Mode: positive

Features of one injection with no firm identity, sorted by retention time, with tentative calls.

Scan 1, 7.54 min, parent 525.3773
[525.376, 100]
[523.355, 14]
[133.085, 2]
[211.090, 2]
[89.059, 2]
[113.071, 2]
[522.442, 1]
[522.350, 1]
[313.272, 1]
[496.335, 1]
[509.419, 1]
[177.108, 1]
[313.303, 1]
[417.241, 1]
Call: Tentative composition C28H54NaO7+. A better scan would help confirm this.

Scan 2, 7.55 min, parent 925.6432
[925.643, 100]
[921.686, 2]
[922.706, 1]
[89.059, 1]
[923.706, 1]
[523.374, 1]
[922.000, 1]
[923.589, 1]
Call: Tentative composition C46H94NaO16+. Another ion of the same compound would help confirm this.

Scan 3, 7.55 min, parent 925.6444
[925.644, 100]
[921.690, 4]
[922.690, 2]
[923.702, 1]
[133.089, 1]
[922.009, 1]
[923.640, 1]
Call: Tentative composition C46H94NaO16+. Another ion of the same compound would help confirm this.
